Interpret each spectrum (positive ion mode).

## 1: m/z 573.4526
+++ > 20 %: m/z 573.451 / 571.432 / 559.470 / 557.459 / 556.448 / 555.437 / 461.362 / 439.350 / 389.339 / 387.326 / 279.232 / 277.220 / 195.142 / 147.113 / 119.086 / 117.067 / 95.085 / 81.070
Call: Ion formula C36H61O5+; adduct and structure open. A better scan would help confirm this. Observed at 7.5 min.

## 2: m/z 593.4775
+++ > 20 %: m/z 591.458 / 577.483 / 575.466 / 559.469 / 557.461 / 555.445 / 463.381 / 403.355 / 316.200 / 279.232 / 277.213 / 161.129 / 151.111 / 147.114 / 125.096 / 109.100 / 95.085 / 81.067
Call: Tentative composition C36H65O6+. Observed at 7.6 min.

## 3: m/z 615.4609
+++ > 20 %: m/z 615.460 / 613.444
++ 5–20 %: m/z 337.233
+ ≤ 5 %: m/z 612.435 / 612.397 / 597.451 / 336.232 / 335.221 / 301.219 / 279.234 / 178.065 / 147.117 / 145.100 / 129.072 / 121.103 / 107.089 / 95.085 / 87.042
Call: Tentative composition C38H63O6+. Observed at 7.6 min.

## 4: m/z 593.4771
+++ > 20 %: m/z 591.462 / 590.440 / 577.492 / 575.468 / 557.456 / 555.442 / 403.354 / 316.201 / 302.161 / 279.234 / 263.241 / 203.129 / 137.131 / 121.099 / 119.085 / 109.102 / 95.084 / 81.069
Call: Tentative composition C36H65O6+. Observed at 7.6 min.

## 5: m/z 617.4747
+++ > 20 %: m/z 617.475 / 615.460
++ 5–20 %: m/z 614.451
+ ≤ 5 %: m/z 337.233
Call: Tentative composition C36H66NaO6+. This ion alone may not settle the call. Observed at 7.6 min.

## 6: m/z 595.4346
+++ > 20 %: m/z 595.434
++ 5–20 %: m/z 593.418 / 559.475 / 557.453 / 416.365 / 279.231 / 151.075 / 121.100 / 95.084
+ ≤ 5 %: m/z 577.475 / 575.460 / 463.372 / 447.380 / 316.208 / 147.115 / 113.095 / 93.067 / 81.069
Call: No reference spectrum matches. Formula: undetermined. Fragments with one fitting formula: 151.075 C9H11O2+, 121.100 C9H13+, 113.095 C7H13O+, 95.084 C7H11+, 81.069 C6H9+. Observed at 7.6 min.

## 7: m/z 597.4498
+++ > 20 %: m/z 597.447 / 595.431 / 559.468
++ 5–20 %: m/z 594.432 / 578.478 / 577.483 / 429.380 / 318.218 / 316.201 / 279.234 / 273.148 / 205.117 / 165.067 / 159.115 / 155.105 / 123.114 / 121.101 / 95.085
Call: Tentative composition C36H62NaO5+. This ion alone may not settle the call. Observed at 7.6 min.

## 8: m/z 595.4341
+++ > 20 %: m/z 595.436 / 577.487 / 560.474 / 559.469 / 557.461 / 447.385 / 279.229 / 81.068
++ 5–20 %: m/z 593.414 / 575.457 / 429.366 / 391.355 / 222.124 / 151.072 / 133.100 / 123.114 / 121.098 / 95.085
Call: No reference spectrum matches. Formula: undetermined. Fragments with one fitting formula: 95.085 C7H11+. Observed at 7.6 min.

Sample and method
Species: Homo sapiens
Mass spectrometer: maXis
This injection: clinical group: healthy; method: reverse phase C18, ESI positive, maXis II; extract: methanol-water (1:1); material: feces
Study: twin study
Repository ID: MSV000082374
